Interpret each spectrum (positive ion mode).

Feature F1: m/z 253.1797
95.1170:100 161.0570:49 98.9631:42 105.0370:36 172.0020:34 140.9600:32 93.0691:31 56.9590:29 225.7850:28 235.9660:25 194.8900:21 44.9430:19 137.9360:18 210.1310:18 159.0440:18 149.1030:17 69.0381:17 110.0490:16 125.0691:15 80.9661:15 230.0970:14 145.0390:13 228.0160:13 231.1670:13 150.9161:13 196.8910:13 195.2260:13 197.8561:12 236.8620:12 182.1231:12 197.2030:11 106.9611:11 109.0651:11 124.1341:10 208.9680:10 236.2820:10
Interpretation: No confident formula. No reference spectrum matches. RT 59.7 min.

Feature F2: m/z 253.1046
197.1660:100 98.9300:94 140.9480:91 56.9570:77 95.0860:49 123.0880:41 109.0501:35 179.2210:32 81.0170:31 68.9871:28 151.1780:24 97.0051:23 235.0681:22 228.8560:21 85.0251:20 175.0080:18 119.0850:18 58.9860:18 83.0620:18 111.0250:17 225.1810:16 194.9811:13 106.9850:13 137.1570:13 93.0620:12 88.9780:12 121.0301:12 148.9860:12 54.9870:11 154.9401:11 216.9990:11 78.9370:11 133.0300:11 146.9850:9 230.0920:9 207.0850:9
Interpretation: Best ion formula, uncertain: C11H18NaO5+. This spectrum alone may not be enough to confirm it. Much of the strong signal is not assigned to this ion. RT 59.7 min.

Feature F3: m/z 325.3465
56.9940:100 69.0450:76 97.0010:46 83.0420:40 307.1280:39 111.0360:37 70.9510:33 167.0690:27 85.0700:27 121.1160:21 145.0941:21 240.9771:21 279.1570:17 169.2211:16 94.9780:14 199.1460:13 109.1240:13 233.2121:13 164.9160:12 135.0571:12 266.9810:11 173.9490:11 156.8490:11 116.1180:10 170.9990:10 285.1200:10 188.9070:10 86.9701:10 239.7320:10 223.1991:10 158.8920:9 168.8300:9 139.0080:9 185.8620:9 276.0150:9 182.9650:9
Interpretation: No confident formula. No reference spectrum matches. RT 59.7 min.

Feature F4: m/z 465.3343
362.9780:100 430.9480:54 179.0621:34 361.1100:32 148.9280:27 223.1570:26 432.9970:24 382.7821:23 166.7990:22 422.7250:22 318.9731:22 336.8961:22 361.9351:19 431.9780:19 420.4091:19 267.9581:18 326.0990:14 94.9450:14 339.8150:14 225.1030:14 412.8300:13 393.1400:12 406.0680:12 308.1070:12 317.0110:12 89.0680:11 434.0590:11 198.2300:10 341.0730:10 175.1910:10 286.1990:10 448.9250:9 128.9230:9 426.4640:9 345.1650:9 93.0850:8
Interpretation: Best ion formula, uncertain: C26H50KO4+. This ion alone may not settle the call. Much of the strong signal is not assigned to this ion. RT 59.7 min.

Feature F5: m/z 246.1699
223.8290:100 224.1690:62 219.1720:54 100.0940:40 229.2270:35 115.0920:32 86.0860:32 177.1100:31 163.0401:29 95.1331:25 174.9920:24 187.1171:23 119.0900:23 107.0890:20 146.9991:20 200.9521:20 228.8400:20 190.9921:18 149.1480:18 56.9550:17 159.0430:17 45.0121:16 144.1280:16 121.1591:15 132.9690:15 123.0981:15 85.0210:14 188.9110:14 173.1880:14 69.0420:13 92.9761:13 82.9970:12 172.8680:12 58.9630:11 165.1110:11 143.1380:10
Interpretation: Best ion formula, uncertain: C12H24NO4+. Much of the strong signal is not assigned to this ion. RT 59.7 min.

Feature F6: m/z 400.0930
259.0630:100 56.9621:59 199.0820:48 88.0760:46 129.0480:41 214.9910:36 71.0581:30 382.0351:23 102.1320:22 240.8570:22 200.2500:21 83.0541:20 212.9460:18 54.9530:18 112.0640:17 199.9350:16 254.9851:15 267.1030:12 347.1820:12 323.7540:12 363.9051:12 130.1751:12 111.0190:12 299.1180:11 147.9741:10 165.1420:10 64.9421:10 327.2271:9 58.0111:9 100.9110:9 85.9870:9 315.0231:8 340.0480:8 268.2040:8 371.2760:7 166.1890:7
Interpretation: No confident formula. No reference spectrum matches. RT 59.7 min.

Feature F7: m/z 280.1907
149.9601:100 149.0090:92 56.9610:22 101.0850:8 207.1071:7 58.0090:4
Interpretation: Best ion formula, uncertain: C16H26NO3+. Much of the strong signal is not assigned to this ion. RT 59.7 min.

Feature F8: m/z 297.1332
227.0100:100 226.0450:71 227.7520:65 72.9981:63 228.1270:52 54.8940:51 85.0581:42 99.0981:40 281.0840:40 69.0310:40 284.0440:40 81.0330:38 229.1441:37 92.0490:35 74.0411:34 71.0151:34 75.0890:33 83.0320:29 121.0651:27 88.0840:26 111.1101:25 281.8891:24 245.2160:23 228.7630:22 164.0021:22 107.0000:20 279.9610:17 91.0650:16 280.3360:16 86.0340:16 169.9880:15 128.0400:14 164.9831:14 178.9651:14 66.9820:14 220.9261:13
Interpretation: No confident formula. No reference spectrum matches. RT 59.7 min.

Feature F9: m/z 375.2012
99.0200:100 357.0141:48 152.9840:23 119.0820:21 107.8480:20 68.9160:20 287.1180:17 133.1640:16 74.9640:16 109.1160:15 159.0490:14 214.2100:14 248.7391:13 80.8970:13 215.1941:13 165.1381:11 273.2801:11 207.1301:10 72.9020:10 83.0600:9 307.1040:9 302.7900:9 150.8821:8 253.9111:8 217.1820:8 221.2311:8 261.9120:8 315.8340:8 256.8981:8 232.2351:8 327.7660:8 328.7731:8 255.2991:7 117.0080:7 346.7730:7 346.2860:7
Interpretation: No confident formula. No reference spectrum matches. RT 59.7 min.

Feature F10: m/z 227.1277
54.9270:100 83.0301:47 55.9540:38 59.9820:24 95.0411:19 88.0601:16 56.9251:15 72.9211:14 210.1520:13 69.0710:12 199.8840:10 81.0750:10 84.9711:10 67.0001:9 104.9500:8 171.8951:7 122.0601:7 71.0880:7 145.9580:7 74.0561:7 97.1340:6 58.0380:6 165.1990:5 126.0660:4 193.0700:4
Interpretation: Ion formula C12H19O4+; adduct and structure open. This scan alone may not settle the call. Much of the strong signal is not assigned to this ion. RT 59.7 min.

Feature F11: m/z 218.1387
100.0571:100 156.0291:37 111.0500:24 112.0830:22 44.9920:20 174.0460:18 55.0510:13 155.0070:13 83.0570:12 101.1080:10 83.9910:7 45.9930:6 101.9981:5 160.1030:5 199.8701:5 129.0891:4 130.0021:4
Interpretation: Best ion formula, uncertain: C10H20NO4+. Much of the strong signal is not assigned to this ion. RT 59.7 min.

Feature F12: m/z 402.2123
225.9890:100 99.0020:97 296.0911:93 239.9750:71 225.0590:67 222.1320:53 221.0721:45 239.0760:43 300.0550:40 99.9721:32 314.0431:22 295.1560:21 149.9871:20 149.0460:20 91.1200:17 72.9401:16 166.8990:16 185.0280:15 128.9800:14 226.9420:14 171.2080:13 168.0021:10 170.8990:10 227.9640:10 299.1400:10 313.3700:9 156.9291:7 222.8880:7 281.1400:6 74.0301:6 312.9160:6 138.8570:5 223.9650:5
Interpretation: Likely siloxane background ion. This scan alone may not settle the call. RT 59.7 min.

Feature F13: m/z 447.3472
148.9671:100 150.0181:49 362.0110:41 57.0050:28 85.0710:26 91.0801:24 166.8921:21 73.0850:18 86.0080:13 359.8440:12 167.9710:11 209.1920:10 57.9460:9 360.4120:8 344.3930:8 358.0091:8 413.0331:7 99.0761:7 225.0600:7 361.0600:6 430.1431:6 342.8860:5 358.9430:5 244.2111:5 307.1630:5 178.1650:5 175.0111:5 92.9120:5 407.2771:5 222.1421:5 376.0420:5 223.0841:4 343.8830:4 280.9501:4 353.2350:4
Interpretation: Best ion formula, uncertain: C28H47O4+. Much of the strong signal is not assigned to this ion. RT 59.7 min.

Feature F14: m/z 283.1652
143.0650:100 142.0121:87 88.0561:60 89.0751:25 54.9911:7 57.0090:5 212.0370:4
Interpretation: Best ion formula, uncertain: C14H23N2O4+. This scan alone may not settle the call. Much of the strong signal is not assigned to this ion. RT 59.7 min.

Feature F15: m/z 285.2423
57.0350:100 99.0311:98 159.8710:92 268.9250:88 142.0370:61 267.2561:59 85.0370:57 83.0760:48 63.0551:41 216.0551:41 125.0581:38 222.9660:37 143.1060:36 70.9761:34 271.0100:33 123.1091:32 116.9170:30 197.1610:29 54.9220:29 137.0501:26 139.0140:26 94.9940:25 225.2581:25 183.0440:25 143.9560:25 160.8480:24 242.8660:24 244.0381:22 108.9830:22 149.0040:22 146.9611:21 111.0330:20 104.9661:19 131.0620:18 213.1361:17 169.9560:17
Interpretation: No confident formula. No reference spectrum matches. RT 59.8 min.

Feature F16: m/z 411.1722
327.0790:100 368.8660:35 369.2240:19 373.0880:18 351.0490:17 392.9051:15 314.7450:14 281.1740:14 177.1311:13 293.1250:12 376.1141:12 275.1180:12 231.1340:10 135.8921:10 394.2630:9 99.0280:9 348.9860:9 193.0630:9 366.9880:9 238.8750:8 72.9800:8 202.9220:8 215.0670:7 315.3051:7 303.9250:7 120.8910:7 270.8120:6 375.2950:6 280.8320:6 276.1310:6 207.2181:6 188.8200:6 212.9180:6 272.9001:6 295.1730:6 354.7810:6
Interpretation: Best ion formula, uncertain: C24H28O4P+. RT 59.8 min.

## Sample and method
Organism or sample type: Homo sapiens
Mass spectrometer: Orbitrap Eclipse
Method: MS/MS in quadrupole linear ion trap
Material: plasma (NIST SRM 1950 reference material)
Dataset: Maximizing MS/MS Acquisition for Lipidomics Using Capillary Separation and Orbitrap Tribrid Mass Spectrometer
